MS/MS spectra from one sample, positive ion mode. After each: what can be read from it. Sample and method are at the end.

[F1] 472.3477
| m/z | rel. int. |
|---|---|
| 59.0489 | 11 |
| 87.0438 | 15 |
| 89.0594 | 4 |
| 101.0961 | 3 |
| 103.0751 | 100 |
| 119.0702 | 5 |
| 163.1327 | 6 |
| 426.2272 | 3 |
Fragments with one fitting formula: 163.1327 C8H19O3+, 119.0702 C5H11O3+, 103.0751 C5H11O2+, 87.0438 C4H7O2+, 59.0489 C3H7O+. RT 17.0 min.

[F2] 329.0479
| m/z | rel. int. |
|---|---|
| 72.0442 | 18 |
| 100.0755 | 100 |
Fragments with one fitting formula: 100.0755 C5H10NO+, 72.0442 C3H6NO+. Tentative formulas, best first: C16H11FN2O3P+ 0.29. RT 17.6 min.

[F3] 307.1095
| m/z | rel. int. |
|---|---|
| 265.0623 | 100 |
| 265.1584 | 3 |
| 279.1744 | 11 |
Ion formula probably C18H20KO2+. This ion alone may not settle the call. (p = 0.57). RT 18.0 min.
Assigned peaks: 265.0623 C15H14KO2+

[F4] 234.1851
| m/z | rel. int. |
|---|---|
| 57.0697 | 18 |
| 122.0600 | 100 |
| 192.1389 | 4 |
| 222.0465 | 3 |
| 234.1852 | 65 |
Ion C15H24NO+, likely [M+H]+ of C15H23NO; structure open. (p = 0.85). RT 18.2 min.
Assigned peaks: 234.1852 C15H24NO+ (precursor); 192.1389 C12H18NO+; 122.0600 C7H8NO+; 57.0697 C4H9+

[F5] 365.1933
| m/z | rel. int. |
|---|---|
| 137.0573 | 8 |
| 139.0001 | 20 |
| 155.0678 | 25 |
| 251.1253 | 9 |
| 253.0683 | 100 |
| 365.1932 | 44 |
Ion C18H30NaO6+, likely [M+Na]+ of C18H30O6; structure open. (p = 0.77). RT 18.7 min.
Chance of each structure for C18H30O6 [M+Na]+: 7,8,15,16,23,24-hexaoxatrispiro[5.2.59.2.517.26]tetracosane, C1CCC2(CC1)OOC1(CCCCC1)OOC1(CCCCC1)OO2 (14%); tris(2-methylpropyl) (E)-prop-1-ene-1,2,3-tricarboxylate, CC(C)COC(=O)C=C(CC(=O)OCC(C)C)C(=O)OCC(C)C (4%); other (82%)
Assigned peaks: 365.1932 C18H30NaO6+ (precursor); 253.0683 C10H14NaO6+; 251.1253 C12H20NaO4+; 155.0678 C6H12NaO3+; 139.0001 C4H4NaO4+; 137.0573 C6H10NaO2+

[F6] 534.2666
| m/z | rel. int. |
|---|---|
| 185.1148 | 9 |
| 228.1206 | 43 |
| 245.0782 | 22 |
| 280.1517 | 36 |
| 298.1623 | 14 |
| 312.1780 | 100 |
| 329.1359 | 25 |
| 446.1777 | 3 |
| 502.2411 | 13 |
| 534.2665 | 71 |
Neutral losses: CH4O to 502.2411. Tentative formulas, best first: C26H41NNaO9+ 0.18. RT 18.9 min.

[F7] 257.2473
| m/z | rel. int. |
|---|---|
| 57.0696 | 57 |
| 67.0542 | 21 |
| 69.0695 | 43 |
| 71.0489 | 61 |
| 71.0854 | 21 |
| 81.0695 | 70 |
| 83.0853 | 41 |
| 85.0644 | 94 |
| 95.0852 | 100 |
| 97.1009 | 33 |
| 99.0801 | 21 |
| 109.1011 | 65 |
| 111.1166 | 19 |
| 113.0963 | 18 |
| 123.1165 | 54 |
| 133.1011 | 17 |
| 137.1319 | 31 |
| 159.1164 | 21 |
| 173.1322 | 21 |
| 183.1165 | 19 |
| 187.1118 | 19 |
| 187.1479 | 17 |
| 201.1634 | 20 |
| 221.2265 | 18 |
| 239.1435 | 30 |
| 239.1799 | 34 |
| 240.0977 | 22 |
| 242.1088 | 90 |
Ion C16H33O2+, likely [M+H]+ of C16H32O2; structure open. (p = 0.84). RT 19.0 min.
Assigned peaks: 221.2265 C16H29+; 137.1319 C10H17+; 123.1165 C9H15+; 113.0963 C7H13O+; 111.1166 C8H15+; 109.1011 C8H13+; 99.0801 C6H11O+; 97.1009 C7H13+; 95.0852 C7H11+; 85.0644 C5H9O+; 83.0853 C6H11+; 81.0695 C6H9+; 71.0854 C5H11+; 71.0489 C4H7O+; 69.0695 C5H9+; 67.0542 C5H7+; 57.0696 C4H9+

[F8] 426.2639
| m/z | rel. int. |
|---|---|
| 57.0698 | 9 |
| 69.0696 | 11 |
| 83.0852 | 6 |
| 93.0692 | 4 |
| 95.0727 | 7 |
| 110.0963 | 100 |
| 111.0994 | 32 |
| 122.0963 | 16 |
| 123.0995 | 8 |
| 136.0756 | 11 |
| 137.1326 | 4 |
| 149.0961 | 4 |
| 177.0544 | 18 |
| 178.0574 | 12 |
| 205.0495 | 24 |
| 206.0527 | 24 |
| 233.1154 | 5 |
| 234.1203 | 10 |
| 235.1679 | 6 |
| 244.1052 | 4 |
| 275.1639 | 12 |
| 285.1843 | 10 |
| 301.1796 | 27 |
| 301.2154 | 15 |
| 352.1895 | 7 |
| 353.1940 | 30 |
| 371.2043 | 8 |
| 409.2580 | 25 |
Ion formula probably C26H36NO4+. (p = 0.51). RT 20.1 min.
Assigned peaks: 352.1895 C22H26NO3+; 301.2154 C20H29O2+; 301.1796 C19H25O3+; 285.1843 C19H25O2+; 275.1639 C17H23O3+; 205.0495 C11H9O4+; 177.0544 C10H9O3+; 137.1326 C10H17+; 136.0756 C8H10NO+; 122.0963 C8H12N+; 110.0963 C7H12N+; 93.0692 C7H9+; 83.0852 C6H11+; 69.0696 C5H9+; 57.0698 C4H9+

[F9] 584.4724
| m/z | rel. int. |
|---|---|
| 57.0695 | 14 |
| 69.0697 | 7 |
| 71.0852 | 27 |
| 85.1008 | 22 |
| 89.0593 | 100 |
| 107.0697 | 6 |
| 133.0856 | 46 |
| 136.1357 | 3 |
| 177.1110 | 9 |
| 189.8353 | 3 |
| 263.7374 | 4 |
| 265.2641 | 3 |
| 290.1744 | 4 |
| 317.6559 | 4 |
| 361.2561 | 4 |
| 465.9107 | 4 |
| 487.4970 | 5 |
Tentatively CCCCCCCCCCCCCCOCCOCCOCCOCCOCCOCCOCCOCCO or a related isomer (C30H62O9, [M+NH4]+). Likely class: Organooxygen compounds. (p = 0.53). RT 20.8 min.
Chance of each structure for C30H62O9 [M+NH4]+: CCCCCCCCCCCCCCOCCOCCOCCOCCOCCOCCOCCOCCO (44%); other (56%)
Assigned peaks: 177.1110 C8H17O4+; 133.0856 C6H13O3+; 107.0697 C4H11O3+; 89.0593 C4H9O2+; 85.1008 C6H13+; 71.0852 C5H11+; 69.0697 C5H9+; 57.0695 C4H9+

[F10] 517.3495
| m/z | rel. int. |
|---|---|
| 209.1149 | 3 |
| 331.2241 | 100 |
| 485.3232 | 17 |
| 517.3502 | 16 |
Ion formula probably C29H50NaO6+. (p = 0.83). RT 21.0 min.
Assigned peaks: 517.3502 C29H50NaO6+ (precursor); 485.3232 C28H46NaO5+; 331.2241 C19H32NaO3+

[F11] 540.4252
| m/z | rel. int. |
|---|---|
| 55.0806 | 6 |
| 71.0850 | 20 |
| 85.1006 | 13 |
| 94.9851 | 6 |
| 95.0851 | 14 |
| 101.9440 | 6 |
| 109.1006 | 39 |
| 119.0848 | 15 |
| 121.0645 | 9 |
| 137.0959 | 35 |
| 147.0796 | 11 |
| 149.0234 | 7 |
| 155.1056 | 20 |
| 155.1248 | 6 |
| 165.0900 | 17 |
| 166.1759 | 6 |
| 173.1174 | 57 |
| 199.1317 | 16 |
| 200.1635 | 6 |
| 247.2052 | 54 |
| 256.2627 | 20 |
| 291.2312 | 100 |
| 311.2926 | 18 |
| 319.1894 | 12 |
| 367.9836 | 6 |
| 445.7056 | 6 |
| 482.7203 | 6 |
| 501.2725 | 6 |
Ion formula probably C31H58NO6+. (p = 0.60). RT 21.0 min.
Assigned peaks: 291.2312 C19H31O2+; 256.2627 C16H34NO+; 247.2052 C17H27O+; 200.1635 C11H22NO2+; 199.1317 C11H19O3+; 173.1174 C9H17O3+; 165.0900 C10H13O2+; 155.1056 C9H15O2+; 149.0234 C8H5O3+; 147.0796 C10H11O+; 137.0959 C9H13O+; 121.0645 C8H9O+; 119.0848 C9H11+; 109.1006 C8H13+; 95.0851 C7H11+; 85.1006 C6H13+; 71.0850 C5H11+

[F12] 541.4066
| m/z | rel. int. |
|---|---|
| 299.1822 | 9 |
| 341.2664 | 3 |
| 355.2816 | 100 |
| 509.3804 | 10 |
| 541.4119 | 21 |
Neutral losses: CH4O to 509.3804. Tentative formulas, best first: C29H58NaO7+ 0.13. RT 21.2 min.

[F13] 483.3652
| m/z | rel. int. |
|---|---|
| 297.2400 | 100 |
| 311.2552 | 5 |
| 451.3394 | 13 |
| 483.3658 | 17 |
Ion C26H52NaO6+, likely [M+Na]+ of C26H52O6; structure open. (p = 0.73). RT 21.4 min.
Assigned peaks: 483.3658 C26H52NaO6+ (precursor); 451.3394 C25H48NaO5+; 311.2552 C17H36NaO3+; 297.2400 C16H34NaO3+

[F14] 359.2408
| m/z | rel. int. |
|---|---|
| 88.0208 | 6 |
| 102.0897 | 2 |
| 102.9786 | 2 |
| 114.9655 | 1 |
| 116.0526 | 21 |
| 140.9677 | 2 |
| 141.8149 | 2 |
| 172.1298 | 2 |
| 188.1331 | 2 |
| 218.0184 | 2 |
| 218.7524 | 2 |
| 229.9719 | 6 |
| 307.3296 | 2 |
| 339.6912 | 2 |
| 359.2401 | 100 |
Ion formula C17H36NaO6+; adduct and structure open. This ion alone may not settle the call. RT 22.0 min.

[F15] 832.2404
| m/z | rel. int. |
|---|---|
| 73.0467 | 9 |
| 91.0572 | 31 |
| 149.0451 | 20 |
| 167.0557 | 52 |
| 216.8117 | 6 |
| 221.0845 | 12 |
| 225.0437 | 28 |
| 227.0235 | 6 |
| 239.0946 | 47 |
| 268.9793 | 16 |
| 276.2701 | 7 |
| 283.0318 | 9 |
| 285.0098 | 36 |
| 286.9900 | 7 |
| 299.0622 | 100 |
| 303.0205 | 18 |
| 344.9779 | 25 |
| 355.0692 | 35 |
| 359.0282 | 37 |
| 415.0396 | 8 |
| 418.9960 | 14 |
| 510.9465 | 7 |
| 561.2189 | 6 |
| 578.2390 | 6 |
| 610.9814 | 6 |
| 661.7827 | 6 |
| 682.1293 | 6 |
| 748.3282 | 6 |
Reads as siloxane background ion. (p = 0.95). RT 22.2 min.

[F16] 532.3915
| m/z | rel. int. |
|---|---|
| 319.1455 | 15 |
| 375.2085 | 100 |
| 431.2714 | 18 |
[M+NH4]+ of C32H51O3P; best candidate, uncertain: Irgafos 38, CCOP(Oc1c(C)cc(C(C)(C)C)cc1C(C)(C)C)Oc1c(C)cc(C(C)(C)C)cc1C(C)(C)C. Likely class: Benzene and substituted derivatives. (p = 0.54). RT 22.4 min.
Chance of each structure for C32H51O3P [M+NH4]+: Irgafos 38, CCOP(Oc1c(C)cc(C(C)(C)C)cc1C(C)(C)C)Oc1c(C)cc(C(C)(C)C)cc1C(C)(C)C (54%); bis(2,6-ditert-butyl-4-methylphenyl) ethyl phosphite, CCOP(Oc1c(C(C)(C)C)cc(C)cc1C(C)(C)C)Oc1c(C(C)(C)C)cc(C)cc1C(C)(C)C (21%); other (25%)
Assigned peaks: 431.2714 C26H40O3P+; 375.2085 C22H32O3P+; 319.1455 C18H24O3P+

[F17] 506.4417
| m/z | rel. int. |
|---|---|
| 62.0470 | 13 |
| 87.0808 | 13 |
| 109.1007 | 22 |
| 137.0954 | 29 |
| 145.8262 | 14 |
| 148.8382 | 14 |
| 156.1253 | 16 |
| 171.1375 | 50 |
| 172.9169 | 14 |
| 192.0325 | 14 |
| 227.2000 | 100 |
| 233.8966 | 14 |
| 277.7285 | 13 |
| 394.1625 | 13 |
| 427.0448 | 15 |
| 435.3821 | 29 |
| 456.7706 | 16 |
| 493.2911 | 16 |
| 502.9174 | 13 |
Ion formula probably C28H60NO6+. (p = 0.69). RT 22.5 min.
Assigned peaks: 435.3821 C28H51O3+; 227.2000 C14H27O2+; 171.1375 C10H19O2+; 137.0954 C9H13O+; 109.1007 C8H13+; 87.0808 C5H11O+

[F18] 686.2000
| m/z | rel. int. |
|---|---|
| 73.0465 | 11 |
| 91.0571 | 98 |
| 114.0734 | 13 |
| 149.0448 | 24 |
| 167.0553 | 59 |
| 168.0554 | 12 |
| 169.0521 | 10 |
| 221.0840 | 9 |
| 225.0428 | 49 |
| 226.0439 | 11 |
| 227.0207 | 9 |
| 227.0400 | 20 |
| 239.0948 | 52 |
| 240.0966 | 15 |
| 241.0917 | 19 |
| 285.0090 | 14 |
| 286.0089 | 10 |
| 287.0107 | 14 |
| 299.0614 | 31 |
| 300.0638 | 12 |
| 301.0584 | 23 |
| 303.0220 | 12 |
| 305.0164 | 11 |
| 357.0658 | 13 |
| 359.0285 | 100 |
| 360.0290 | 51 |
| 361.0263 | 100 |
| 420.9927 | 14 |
Fragments with one fitting formula: 168.0554 C10H6N3+, 149.0448 C5H9O5+. RT 22.9 min.

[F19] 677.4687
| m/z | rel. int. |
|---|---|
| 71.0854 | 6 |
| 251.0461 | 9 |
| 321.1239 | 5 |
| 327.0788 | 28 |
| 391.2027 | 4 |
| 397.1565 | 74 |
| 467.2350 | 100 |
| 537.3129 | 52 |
Ion formula probably C43H66O4P+. (p = 0.67). RT 23.0 min.
Chance of each structure for C43H65O4P [M+H]+: CCC(C)(C)c1ccc(OP(=O)(Oc2ccc(C(C)(C)CC)cc2C(C)(C)CC)Oc2ccc(C(C)(C)CC)cc2C(C)(C)CC)cc1 (in silico) (17%); other (83%)
Assigned peaks: 537.3129 C33H46O4P+; 467.2350 C28H36O4P+; 397.1565 C23H26O4P+; 321.1239 C17H22O4P+; 251.0461 C12H12O4P+; 71.0854 C5H11+

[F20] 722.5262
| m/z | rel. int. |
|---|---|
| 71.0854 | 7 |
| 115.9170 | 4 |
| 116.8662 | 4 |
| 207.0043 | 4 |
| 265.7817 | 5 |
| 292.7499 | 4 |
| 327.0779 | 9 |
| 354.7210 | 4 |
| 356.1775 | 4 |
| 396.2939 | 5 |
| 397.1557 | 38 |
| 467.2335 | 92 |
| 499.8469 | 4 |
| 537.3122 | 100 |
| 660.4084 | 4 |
Ion formula probably C45H73NO4P+. This ion alone may not settle the call. (p = 0.63). RT 23.1 min.
Assigned peaks: 537.3122 C33H46O4P+; 467.2335 C28H36O4P+; 397.1557 C23H26O4P+; 327.0779 C18H16O4P+; 71.0854 C5H11+

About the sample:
Source given for the study: environmental samples
Mass spectrometer: Q Exactive
Preparation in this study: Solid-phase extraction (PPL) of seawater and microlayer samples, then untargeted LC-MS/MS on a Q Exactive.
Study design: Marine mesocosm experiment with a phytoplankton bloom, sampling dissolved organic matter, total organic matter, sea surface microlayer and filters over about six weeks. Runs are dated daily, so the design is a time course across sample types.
Extract: solid-phase extraction (PPL)
Setting: seaspray mesocosm
Material: filter
Title: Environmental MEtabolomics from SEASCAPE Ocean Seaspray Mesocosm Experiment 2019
